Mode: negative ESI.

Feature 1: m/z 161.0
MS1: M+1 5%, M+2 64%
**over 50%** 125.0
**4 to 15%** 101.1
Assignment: The ion is C6H3Cl2O-. This scan alone may not settle the call. RT 44.2 min. CE 35.

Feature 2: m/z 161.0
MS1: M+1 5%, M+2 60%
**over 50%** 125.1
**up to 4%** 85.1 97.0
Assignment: The ion is C6H3Cl2O-. This scan alone may not settle the call. RT 44.2 min. CE 35.

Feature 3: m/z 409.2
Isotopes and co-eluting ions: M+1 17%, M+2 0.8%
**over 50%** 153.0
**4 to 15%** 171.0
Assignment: Best ion formula, uncertain: C19H38O7P-. RT 44.3 min. CE 35.

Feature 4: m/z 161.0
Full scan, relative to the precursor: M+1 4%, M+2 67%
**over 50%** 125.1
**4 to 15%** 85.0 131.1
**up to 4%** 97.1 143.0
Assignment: The ion is C6H3Cl2O-. This scan alone may not settle the call. RT 44.3 min. CE 35.

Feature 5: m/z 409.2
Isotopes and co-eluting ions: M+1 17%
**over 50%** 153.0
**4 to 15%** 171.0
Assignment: Best ion formula, uncertain: C19H38O7P-. This scan alone may not settle the call. RT 44.3 min. CE 35.

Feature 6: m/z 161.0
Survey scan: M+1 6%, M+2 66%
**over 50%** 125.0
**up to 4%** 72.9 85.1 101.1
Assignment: Likely inorganic or metal-containing ion. Estimated probability 0.65. RT 44.3 min. CE 35.

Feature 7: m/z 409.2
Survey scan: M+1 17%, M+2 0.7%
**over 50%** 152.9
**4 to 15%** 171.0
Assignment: Best ion formula, uncertain: C19H38O7P-. This scan alone may not settle the call. RT 44.3 min. CE 35.

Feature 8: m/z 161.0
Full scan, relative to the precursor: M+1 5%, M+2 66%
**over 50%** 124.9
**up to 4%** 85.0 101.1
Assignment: Likely inorganic or metal-containing ion. Estimated probability 0.65. RT 44.3 min. CE 35.

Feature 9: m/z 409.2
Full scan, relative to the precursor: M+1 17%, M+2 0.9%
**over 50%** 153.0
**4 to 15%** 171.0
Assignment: Best ion formula, uncertain: C19H38O7P-. This scan alone may not settle the call. RT 44.3 min. CE 35.

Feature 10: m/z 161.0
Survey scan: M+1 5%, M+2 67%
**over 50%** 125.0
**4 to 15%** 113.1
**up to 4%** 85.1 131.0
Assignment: The ion is C6H3Cl2O-. Possibly formed in the source. RT 44.3 min. CE 35.

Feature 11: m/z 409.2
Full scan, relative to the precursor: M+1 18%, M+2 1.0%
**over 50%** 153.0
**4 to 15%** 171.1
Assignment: A weak lead: LPA 16:0, C19H39O7P, [M-H]-. This scan alone may not settle the call. Estimated probability 0.59. RT 44.4 min. CE 35.

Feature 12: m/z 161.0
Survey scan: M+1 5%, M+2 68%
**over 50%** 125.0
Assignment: Best ion formula, uncertain: C6H3Cl2O-. Possibly formed in the source. RT 44.4 min. CE 35.

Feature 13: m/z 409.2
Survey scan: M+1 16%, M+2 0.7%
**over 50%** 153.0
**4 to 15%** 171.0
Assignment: Best ion formula, uncertain: C19H38O7P-. This scan alone may not settle the call. RT 44.4 min. CE 35.

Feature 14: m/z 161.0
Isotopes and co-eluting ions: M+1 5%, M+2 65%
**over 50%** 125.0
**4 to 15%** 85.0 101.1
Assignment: Best ion formula, uncertain: C6H3Cl2O-. This scan alone may not settle the call. RT 44.4 min. CE 35.

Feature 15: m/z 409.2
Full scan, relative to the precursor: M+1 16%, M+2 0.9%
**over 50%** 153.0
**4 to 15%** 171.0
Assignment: Best ion formula, uncertain: C19H38O7P-. This scan alone may not settle the call. RT 44.4 min. CE 35.

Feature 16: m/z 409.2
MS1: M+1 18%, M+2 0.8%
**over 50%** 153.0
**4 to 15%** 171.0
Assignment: Best ion formula, uncertain: C19H38O7P-. This scan alone may not settle the call. RT 44.5 min. CE 35.

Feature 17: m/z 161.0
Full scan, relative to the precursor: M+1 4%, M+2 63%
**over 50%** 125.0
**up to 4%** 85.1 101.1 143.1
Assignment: Best ion formula, uncertain: C6H3Cl2O-. This scan alone may not settle the call. RT 44.5 min. CE 35.

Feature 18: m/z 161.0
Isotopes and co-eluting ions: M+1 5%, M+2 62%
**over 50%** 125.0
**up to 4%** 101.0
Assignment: Best ion formula, uncertain: C6H3Cl2O-. This scan alone may not settle the call. RT 44.5 min. CE 35.

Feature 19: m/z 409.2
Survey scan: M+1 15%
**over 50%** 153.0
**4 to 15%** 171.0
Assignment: Main product ions: 171.0 C2H4O7P-, 153.0 C3H6O5P-. A weak lead: LPA 16:0, C19H39O7P, [M-H]-. Estimated probability 0.66. RT 44.5 min. CE 35.

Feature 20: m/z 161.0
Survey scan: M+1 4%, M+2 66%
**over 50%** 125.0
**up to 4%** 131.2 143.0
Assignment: Best ion formula, uncertain: C6H3Cl2O-. This scan alone may not settle the call. RT 44.5 min. CE 35.

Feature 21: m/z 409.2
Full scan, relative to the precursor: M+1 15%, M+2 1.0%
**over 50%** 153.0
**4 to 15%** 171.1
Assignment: Best ion formula, uncertain: C19H38O7P-. This scan alone may not settle the call. RT 44.5 min. CE 35.

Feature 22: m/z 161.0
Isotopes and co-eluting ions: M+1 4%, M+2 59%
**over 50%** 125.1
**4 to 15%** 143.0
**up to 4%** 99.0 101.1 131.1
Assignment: Best ion formula, uncertain: C6H3Cl2O-. This scan alone may not settle the call. RT 44.6 min. CE 35.

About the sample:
Listed for the study as a whole: Jatropha curcas, blank sample
Instrument: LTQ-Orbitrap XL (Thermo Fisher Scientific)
Sample: dev stage: stage 1 (female flower-buds); organism: Jatropha curcas; tissue: fruit; isolate: KDRI2022_SE15_JC0001
Dataset: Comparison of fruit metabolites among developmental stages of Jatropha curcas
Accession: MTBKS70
